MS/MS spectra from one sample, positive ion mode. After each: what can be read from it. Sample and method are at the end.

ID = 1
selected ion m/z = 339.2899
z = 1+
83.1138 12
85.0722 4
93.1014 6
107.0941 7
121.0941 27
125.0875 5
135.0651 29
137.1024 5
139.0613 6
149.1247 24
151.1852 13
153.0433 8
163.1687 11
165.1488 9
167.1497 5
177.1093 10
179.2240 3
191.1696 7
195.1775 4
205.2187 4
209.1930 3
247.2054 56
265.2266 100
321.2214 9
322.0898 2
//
Ion formula C21H39O3+; adduct and structure open. This scan alone may not settle the call. Some main peaks are unassigned, so the spectrum may be mixed. Retention 22.1 min.

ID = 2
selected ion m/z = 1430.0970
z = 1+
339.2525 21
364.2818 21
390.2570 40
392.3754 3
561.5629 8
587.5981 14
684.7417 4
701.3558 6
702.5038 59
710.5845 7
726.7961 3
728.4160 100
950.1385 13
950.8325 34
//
Ion formula C78H156N2NaO14P2+; adduct and structure open. Another ion of the same compound would help confirm this. Some main peaks are unassigned, so the spectrum may be mixed. Retention 22.1 min.

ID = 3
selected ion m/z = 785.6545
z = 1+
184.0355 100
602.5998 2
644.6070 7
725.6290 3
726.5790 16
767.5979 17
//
Ion formula probably C45H90N2O6P+. This scan alone may not settle the call. Retention 22.3 min.

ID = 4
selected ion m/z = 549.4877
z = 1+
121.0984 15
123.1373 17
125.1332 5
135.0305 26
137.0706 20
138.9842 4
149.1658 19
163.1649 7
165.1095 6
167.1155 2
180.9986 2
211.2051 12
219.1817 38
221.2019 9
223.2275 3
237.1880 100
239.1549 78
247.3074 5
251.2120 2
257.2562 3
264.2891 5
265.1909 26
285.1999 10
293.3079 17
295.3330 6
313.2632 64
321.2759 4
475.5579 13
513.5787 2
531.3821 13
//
Ion formula C35H65O4+; adduct and structure open. This scan alone may not settle the call. Some main peaks are unassigned, so the spectrum may be mixed. Retention 22.4 min.

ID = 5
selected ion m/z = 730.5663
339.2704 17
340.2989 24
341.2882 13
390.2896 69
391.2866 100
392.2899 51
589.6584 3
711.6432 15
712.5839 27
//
Ion formula probably C41H79NO7P+. The selected precursor is its M+2 isotope peak. Retention 22.2 min.

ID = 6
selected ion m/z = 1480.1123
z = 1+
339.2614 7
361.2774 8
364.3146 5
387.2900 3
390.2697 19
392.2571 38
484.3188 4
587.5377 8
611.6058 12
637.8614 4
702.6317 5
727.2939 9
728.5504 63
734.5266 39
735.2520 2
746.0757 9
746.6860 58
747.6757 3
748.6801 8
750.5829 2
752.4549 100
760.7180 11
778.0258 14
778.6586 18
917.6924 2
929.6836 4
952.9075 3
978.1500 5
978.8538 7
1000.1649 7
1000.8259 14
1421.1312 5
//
Ion formula probably C84H157N2O14P2+. Another ion of the same compound would help confirm this. Some main peaks are unassigned, so the spectrum may be mixed. Retention 22.2 min.

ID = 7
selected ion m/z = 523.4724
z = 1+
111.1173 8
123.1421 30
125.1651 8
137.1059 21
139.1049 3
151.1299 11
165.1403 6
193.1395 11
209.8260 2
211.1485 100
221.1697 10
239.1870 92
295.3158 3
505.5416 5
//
Ion formula C33H63O4+; adduct and structure open. This scan alone may not settle the call. Some main peaks are unassigned, so the spectrum may be mixed. Retention 22.2 min.

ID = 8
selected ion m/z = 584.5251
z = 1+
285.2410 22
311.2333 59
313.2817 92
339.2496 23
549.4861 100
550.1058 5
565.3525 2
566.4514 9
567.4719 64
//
Ion formula probably C35H70NO5+. Some main peaks are unassigned, so the spectrum may be mixed. Retention 22.4 min.

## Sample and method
Sample origin: Homo sapiens
Mass spectrometer: LTQ Orbitrap Velos
Preparation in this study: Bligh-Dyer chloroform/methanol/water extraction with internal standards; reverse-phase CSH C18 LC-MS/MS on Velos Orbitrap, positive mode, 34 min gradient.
Treatment: mock infection
Time: 24 h
Material: cells
Strain: HEK293T-ACE2
Data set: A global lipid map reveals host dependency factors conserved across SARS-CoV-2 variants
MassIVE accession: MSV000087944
